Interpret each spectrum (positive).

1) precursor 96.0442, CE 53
(54.094,4)
(57.453,4)
(79.042,21) [C5H5N+•]
(96.045,100) [C5H6NO+ precursor]
Assignment: Ion C5H6NO+, likely [M+H]+ of C5H5NO; structure open. This scan alone may not settle the call. Eluted at 21.8 min.
Chance of each structure for C5H5NO [M+H]+: Pyridine-N-oxide, [O-][n+]1ccccc1 (0.48); N-cyclopenta-2,4-dien-1-ylidenehydroxylamine, ON=C1C=CC=C1 (0.09); something else (0.43)

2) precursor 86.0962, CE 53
(58.066,40) [C3H8N+ (loss of C2H4)]
(68.939,11)
(71.073,46)
(82.908,12)
(86.097,100) [C5H12N+ precursor]
Assignment: Ion C5H12N+, likely [M+H]+ of C5H11N; structure open. The spectrum may be mixed. Eluted at 21.8 min.
Chance of each structure: n,n,n-trimethylethenaminium, C=C[N+](C)(C)C as [M]+ (0.12); 1-ethyl-2-methylaziridine, CCN1CC1C as [M+H]+ (0.04); 1-ethyl-1-methylaziridin-1-ium, CC[N+]1(C)CC1 as [M]+ (0.04); something else (0.80)

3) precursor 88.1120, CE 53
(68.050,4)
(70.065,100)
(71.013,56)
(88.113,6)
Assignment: Composition C5H14N+; not identified further. The spectrum may be mixed. Eluted at 21.9 min.

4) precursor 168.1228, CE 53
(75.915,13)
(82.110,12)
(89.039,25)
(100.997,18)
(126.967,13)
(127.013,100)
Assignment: Best ion formula, uncertain: C6H18NO4+. Much of the strong signal is not assigned to this ion. Eluted at 22.0 min.

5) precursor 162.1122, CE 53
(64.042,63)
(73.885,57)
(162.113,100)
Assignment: Best ion formula, uncertain: C7H16NO3+. This scan alone may not settle the call. Eluted at 22.5 min.

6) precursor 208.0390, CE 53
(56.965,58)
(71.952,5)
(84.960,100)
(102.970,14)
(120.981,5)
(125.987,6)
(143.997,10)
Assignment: Reads as inorganic or metal-containing ion. Eluted at 22.5 min.

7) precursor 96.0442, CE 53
(65.964,4)
(68.050,5) [C4H6N+ (loss of CO)]
(79.042,25) [C5H5N+•]
(96.045,100) [C5H6NO+ precursor]
Assignment: Ion C5H6NO+, likely [M+H]+ of C5H5NO; structure open. Eluted at 22.6 min.
Chance of each structure for C5H5NO [M+H]+: Pyridine-N-oxide, [O-][n+]1ccccc1 (0.41); [O-]C1C=CC=[N+]=C1 (0.05); something else (0.54)

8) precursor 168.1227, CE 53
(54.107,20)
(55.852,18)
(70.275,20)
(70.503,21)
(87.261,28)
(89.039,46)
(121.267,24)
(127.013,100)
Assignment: Best ion formula, uncertain: C6H18NO4+. Much of the strong signal is not assigned to this ion. Eluted at 22.8 min.

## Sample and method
Species: Rattus norvegicus
MS platform: Thermo Q Exactive Orbitrap
Time: 3 weeks treatment
Material: serum
Health: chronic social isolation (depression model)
Treatment: fluoxetine
Dose: 15 mg/kg/day
Sample metadata: group: Chronic social isolation
Project: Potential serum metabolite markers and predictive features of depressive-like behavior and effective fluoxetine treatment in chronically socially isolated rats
